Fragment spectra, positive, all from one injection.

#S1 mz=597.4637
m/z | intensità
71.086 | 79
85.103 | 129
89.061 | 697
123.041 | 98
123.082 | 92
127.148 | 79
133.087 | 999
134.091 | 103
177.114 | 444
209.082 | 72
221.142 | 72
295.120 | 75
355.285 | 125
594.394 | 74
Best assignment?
Small ions: 127.148 C9H19+, 89.061 C4H9O2+, 85.103 C6H13+, 71.086 C5H11+. No confident formula. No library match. Eluted at 7.1 min.

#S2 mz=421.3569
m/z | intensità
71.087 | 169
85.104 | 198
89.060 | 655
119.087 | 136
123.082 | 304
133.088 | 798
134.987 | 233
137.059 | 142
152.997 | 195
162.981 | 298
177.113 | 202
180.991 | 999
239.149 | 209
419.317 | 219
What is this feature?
Best ion formula, uncertain: C23H49O6+. This scan alone may not settle the call. Much of the strong signal is not assigned to this ion. Eluted at 7.2 min.

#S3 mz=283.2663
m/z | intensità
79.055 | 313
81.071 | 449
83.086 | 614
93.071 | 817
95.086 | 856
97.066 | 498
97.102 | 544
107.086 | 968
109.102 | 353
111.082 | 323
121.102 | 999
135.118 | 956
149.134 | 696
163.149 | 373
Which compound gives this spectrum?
Ion C18H35O2+, likely [M+H]+ of C18H34O2; structure open. Likely class: Fatty Acyls. Estimated probability 0.86. Eluted at 6.9 min.

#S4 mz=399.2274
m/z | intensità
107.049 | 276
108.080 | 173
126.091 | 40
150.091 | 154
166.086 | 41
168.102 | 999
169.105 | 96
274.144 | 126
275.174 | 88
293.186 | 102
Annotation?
Ion C23H31N2O4+, likely [M+H]+ of C23H30N2O4; structure open. Estimated probability 0.85. Eluted at 4.8 min.

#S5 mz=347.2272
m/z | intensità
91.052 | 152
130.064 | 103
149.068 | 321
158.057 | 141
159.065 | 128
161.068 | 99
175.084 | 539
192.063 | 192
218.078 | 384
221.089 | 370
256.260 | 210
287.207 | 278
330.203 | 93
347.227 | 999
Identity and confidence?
Precursor loses C2H4O2 to 287.207. No confident formula. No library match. Eluted at 5.4 min.

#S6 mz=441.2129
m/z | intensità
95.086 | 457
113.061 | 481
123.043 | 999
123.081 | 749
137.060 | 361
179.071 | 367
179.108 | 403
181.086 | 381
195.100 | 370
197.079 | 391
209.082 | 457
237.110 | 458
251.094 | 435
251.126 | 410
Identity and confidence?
Small ions: 113.061 C6H9O2+, 95.086 C7H11+. Ranked ion formulas (unconfirmed): C22H33O9+ 0.59; C23H29N4O5+ 0.16. Top candidate: [M+H]+ of C22H32O9. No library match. Eluted at 7.4 min.

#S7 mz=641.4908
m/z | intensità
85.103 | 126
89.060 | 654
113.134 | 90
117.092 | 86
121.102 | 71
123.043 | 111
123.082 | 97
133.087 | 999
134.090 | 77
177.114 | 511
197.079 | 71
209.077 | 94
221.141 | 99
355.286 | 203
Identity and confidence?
Small ions: 121.102 C9H13+, 117.092 C6H13O2+, 89.060 C4H9O2+. No confident formula. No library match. Eluted at 7.1 min.

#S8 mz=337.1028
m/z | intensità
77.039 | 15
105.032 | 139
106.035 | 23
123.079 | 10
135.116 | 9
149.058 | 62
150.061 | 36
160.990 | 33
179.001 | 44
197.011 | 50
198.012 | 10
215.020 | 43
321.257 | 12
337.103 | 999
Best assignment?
Best ion formula, uncertain: C18H18NaO5+. This scan alone may not settle the call. Eluted at 6.0 min.

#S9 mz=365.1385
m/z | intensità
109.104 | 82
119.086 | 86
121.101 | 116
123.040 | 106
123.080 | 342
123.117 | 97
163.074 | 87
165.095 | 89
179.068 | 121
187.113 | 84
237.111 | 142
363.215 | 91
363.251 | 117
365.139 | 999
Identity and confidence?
Small ions: 123.117 C9H15+, 121.101 C9H13+, 119.086 C9H11+. No confident formula. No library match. Eluted at 6.5 min.

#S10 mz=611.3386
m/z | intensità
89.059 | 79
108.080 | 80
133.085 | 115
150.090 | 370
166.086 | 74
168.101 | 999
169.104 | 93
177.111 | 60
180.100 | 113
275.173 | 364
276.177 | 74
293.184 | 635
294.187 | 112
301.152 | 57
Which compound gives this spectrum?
Best ion formula, uncertain: C33H47N4O7+. Likely class: Tetrapyrroles and derivatives. Estimated probability 0.85. Eluted at 5.0 min.

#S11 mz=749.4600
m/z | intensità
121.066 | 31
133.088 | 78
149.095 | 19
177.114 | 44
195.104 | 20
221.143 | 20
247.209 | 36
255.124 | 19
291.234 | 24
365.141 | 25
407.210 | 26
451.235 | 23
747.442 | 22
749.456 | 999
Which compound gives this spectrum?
Small ions: 121.066 C8H9O+. No confident formula. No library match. Eluted at 6.7 min.

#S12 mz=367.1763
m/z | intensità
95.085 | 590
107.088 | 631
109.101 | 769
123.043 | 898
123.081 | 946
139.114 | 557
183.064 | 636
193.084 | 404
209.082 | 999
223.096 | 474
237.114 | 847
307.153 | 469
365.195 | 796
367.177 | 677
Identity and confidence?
Precursor loses C2H4O2 to 307.153. Best ion formula, uncertain: C19H27O7+. This scan alone may not settle the call. Estimated probability 0.82. Eluted at 7.4 min.
Chance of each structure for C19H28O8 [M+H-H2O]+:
- Artesunate, CC1CCC2C(C)C(OC(=O)CCC(=O)O)OC3OC4(C)CCC1C32OO4: 30%
- none of these: 70%

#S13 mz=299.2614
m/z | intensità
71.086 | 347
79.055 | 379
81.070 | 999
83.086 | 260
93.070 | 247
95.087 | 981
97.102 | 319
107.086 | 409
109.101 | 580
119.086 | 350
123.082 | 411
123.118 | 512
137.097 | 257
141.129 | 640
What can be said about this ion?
[M+H]+ of C18H34O3; best candidate, uncertain: 10-Oxooctadecanoic acid, CCCCCCCCC(=O)CCCCCCCCC(=O)O. Likely class: Fatty Acyls. Estimated probability 0.63. Eluted at 7.2 min.
Chance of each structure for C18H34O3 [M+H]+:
- 10-Oxooctadecanoic acid, CCCCCCCCC(=O)CCCCCCCCC(=O)O: 63%
- none of these: 37%

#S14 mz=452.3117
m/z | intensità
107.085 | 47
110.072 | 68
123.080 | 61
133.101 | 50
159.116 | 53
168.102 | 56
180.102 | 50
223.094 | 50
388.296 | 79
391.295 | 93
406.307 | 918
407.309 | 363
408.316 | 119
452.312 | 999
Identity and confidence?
Precursor loses CH2O2 to 406.307. Ion C24H42N3O5+, likely [M+H]+ of C24H41N3O5; structure open. Estimated probability 0.73. Eluted at 4.9 min.
Chance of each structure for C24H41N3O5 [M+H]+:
- O=C(O)CCCCCCCCCCCCCCCCC(=O)NC(Cc1cnc[nH]1)C(=O)O (in silico): 17%
- none of these: 83%

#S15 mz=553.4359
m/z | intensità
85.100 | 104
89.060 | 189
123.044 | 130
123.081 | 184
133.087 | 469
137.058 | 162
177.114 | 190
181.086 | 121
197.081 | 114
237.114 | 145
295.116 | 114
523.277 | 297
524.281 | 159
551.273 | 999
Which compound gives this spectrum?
Best ion formula, uncertain: C29H61O9+. This scan alone may not settle the call. Eluted at 7.2 min.

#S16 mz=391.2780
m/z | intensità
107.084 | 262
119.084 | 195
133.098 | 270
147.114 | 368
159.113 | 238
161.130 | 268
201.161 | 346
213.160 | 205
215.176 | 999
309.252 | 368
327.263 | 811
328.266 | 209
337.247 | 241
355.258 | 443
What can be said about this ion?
Precursor loses 2 H2O to 355.258, 3 H2O to 337.247, CH2O2 + H2O to 327.263. No confident formula. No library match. Eluted at 5.4 min.

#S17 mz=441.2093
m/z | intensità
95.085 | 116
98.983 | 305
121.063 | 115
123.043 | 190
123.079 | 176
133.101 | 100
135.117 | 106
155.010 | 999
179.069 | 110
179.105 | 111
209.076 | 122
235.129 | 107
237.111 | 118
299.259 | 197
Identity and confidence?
Small ions: 135.117 C10H15+, 95.085 C7H11+. No confident formula. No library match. Eluted at 6.1 min.

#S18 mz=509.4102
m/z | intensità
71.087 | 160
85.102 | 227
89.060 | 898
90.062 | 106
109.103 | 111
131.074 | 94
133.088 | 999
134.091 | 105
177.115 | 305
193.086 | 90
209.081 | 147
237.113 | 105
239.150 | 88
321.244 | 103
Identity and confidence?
Best ion formula, uncertain: C27H57O8+. This scan alone may not settle the call. Eluted at 7.1 min.

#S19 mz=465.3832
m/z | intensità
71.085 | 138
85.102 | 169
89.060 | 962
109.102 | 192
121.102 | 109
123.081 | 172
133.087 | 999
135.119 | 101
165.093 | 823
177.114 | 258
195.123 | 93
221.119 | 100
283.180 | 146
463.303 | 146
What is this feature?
Best ion formula, uncertain: C25H53O7+. Much of the strong signal is not assigned to this ion. Eluted at 7.2 min.

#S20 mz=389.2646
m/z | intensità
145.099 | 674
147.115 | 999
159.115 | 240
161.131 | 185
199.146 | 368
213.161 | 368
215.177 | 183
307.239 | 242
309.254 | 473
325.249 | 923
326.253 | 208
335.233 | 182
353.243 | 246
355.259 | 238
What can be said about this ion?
Precursor loses 2 H2O to 353.243, 3 H2O to 335.233, CH2O2 + H2O to 325.249. No confident formula. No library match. Eluted at 5.7 min.

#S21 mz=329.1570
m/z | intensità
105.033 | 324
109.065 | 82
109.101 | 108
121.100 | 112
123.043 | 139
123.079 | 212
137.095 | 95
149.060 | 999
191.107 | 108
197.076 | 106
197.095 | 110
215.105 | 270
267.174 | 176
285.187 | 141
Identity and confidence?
Small ions: 109.101 C8H13+. Ranked ion formulas (unconfirmed): C14H26NaO7+ 0.12. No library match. Eluted at 6.1 min.

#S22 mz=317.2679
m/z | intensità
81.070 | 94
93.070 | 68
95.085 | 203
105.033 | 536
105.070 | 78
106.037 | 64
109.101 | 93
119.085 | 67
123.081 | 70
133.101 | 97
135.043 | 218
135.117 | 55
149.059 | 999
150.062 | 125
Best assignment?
Ion C18H37O4+, likely [M+H]+ of C18H36O4; structure open. Eluted at 6.1 min.

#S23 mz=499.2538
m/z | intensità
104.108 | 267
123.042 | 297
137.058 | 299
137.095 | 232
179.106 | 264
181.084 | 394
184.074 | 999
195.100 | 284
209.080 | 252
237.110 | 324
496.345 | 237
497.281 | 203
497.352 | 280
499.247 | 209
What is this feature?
Small ions: 104.108 C5H14NO+. No confident formula. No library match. Eluted at 6.4 min.

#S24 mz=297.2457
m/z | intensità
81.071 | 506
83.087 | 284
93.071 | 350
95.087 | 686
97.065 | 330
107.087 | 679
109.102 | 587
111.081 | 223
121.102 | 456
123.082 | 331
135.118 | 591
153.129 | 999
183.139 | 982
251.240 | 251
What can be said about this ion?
Precursor loses CH2O2 to 251.240. Small ions: 121.102 C9H13+, 109.102 C8H13+, 95.087 C7H11+, 93.071 C7H9+, 81.071 C6H9+. No confident formula. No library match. Eluted at 6.9 min.

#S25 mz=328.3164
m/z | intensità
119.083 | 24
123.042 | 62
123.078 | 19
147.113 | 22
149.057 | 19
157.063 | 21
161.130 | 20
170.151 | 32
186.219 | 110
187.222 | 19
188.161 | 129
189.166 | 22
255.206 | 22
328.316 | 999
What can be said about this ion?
No confident formula. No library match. Eluted at 5.5 min.

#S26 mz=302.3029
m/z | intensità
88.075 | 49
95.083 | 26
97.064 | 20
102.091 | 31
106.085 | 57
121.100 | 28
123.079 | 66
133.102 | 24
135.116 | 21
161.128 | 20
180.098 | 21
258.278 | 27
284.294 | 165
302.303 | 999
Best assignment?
Best ion formula, uncertain: C18H40NO2+. This scan alone may not settle the call. Estimated probability 0.89. Eluted at 5.9 min.

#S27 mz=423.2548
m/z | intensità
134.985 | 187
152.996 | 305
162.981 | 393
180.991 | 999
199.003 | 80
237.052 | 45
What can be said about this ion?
Best ion formula, uncertain: C20H40O7P+. This scan alone may not settle the call. Eluted at 7.2 min.

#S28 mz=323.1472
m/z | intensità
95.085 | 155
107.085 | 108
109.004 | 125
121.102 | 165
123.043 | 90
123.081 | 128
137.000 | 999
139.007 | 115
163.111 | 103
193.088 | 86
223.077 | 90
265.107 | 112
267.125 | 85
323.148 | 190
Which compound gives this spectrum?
[M+Na]+ of C16H20N4O2; best candidate, uncertain: Azapropazone, CCCC1C(=O)N2C(N(C)C)=Nc3ccc(C)cc3N2C1=O. Estimated probability 0.58. Eluted at 6.3 min.
Chance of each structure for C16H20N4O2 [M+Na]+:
- Azapropazone, CCCC1C(=O)N2C(N(C)C)=Nc3ccc(C)cc3N2C1=O: 58%
- none of these: 42%

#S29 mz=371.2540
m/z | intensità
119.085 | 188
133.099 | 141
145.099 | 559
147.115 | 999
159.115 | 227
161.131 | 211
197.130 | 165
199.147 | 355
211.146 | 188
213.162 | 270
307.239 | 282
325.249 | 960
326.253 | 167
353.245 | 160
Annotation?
Precursor loses H2O to 353.245, CH2O2 to 325.249, CH2O2 + H2O to 307.239. Ranked ion formulas (unconfirmed): C22H36NaO3+ 0.11. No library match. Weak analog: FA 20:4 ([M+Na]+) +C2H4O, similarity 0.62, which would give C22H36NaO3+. Eluted at 5.7 min.

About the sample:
Organism or sample type: Homo sapiens
Acquired on: maXis
Material: feces (swab extract)
Method: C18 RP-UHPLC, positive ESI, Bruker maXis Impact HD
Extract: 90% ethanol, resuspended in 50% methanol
Dataset: feeding study
Tags: human, fecal, swab wash test
